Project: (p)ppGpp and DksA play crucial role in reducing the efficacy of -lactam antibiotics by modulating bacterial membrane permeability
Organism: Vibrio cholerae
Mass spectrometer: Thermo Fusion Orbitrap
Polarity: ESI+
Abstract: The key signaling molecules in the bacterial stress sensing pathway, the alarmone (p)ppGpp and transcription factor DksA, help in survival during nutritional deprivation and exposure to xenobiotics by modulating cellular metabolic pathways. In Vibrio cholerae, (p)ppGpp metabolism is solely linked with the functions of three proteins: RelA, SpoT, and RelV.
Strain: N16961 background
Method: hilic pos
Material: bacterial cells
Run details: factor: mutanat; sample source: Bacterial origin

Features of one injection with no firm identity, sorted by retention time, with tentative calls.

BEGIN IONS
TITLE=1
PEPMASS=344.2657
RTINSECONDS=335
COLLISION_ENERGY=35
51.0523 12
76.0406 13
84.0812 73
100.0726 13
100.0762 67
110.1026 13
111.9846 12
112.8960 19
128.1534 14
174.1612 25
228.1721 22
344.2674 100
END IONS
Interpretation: Unassigned.

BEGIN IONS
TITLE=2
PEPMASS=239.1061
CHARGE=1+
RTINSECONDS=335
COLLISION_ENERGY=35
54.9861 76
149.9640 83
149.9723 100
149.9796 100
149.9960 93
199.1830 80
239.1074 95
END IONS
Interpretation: Ion formula C8H19N2O4S+; adduct and structure open. This scan alone may not settle the call. Much of the strong signal is not assigned to this ion.

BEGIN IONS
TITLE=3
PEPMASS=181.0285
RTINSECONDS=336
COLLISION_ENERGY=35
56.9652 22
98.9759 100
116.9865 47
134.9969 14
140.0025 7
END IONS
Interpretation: Reads as inorganic or metal-containing ion. Estimated probability 0.80.

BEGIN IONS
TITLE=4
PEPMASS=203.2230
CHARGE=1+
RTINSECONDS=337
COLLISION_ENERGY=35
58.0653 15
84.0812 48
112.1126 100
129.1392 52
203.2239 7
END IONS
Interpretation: Spermine, NCCCNCCCCNCCCN; C10H26N4, [M+H]+. No standard was run. Likely class: Organonitrogen compounds. Estimated probability 0.92.
Peak assignments: m/z 203.2239 C10H27N4+ (precursor); m/z 129.1392 C7H17N2+ (piece *CCCCNCCCN); m/z 84.0812 C5H10N+; m/z 58.0653 C3H8N+
Ranked candidates for C10H26N4 [M+H]+: 0.92 Spermine, NCCCNCCCCNCCCN; 0.08 other

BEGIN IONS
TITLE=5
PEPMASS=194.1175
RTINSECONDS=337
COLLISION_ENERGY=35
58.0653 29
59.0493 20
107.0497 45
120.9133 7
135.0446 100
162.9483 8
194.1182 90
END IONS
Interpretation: Likely formula C11H16NO2 ([M]+, ion C11H16NO2+). Estimated probability 0.86.
Peak assignments: m/z 194.1182 C11H16NO2+ (precursor); m/z 135.0446 C8H7O2+ (loss of C3H9N); m/z 107.0497 C7H7O+ (loss of C4H9NO); m/z 59.0493 C3H7O+; m/z 58.0653 C3H8N+
Ranked candidates for C11H16NO2 [M]+: 0.56 (4-carboxyphenyl)methyl-trimethylazanium, C[N+](C)(C)Cc1ccc(C(=O)O)cc1; 0.06 (3-carboxyphenyl)methyl-trimethylazanium, C[N+](C)(C)Cc1cccc(C(=O)O)c1; 0.38 other

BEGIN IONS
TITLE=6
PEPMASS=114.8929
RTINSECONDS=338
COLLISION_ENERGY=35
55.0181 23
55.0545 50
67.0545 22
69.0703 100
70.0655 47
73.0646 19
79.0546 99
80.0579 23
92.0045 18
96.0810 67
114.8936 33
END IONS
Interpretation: Unknown.

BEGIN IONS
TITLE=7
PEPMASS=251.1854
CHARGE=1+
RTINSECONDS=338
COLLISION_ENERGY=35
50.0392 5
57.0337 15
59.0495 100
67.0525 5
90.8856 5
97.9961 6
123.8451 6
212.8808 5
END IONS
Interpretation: Tentatively Tetrapropylene glycol, CC(O)COC(C)COC(C)COC(C)CO (C12H26O5, [M+H]+). Likely class: Organooxygen compounds. Estimated probability 0.65.
Peak assignments: m/z 59.0495 C3H7O+; m/z 57.0337 C3H5O+
Ranked candidates for C12H26O5 [M+H]+: 0.65 Tetrapropylene glycol, CC(O)COC(C)COC(C)COC(C)CO; 0.04 CC(O)COC(C)COCC(C)OCC(C)O; 0.31 other

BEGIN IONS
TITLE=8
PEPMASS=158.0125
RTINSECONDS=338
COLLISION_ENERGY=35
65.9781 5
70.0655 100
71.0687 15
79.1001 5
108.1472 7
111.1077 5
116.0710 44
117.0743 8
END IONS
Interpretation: Unknown.

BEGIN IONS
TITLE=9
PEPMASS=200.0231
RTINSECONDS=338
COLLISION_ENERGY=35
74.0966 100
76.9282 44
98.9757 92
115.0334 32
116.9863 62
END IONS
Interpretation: Reads as inorganic or metal-containing ion. Estimated probability 0.80.

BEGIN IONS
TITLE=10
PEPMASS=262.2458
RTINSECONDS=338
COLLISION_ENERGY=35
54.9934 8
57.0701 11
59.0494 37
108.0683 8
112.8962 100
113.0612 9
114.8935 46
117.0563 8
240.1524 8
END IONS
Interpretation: Ion formula C15H33O3+; adduct and structure open. What was isolated is the M+1 isotope of that ion.

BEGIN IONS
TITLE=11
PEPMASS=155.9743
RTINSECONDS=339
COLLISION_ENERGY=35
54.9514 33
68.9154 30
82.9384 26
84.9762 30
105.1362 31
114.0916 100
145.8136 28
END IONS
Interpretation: Reads as inorganic or metal-containing ion. Estimated probability 0.65.

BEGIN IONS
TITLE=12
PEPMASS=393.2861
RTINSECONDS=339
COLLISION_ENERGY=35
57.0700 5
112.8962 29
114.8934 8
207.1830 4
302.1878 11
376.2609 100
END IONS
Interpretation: Tentatively CC(C)(C)C(=O)Nc1cc(NC(=O)C(C)(C)C)cc(NC(=O)C(C)(C)C)c1 or a related isomer (C21H33N3O3, [M+NH4]+). Likely class: Benzene and substituted derivatives. Estimated probability 0.51.
Peak assignments: m/z 376.2609 C21H34N3O3+ (loss of NH3); m/z 302.1878 C19H26O3+•; m/z 207.1830 C8H23N4O2+; m/z 57.0700 C4H9+
Ranked candidates for C21H33N3O3 [M+NH4]+: 0.36 CC(C)(C)C(=O)Nc1cc(NC(=O)C(C)(C)C)cc(NC(=O)C(C)(C)C)c1; 0.64 other

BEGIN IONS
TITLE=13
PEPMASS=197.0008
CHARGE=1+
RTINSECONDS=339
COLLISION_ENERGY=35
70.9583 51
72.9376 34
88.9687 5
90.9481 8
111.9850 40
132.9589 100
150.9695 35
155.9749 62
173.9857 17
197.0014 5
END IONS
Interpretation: Reads as inorganic or metal-containing ion. Estimated probability 0.80.

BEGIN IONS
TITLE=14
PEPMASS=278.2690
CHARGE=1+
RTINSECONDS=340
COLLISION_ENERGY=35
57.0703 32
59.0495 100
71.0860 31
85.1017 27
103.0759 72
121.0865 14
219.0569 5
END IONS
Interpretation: Tentatively 1-[2-(2-methoxyethoxy)ethoxy]decane, CCCCCCCCCCOCCOCCOC or a related isomer (C15H32O3, [M+NH4]+). Estimated probability 0.52.
Peak assignments: m/z 121.0865 C5H13O3+; m/z 103.0759 C5H11O2+; m/z 85.1017 C6H13+; m/z 71.0860 C5H11+; m/z 59.0495 C3H7O+; m/z 57.0703 C4H9+
Ranked candidates for C15H32O3 [M+NH4]+: 0.52 1-[2-(2-methoxyethoxy)ethoxy]decane, CCCCCCCCCCOCCOCCOC; 0.04 2-(1-decoxypropan-2-yloxy)ethanol, CCCCCCCCCCOCC(C)OCCO; 0.44 other

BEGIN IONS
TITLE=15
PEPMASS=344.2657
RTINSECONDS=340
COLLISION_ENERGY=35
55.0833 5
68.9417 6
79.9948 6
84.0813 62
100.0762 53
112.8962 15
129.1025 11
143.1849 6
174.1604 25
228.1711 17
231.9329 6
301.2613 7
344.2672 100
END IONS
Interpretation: Precursor loses HNCO to 301.2613.
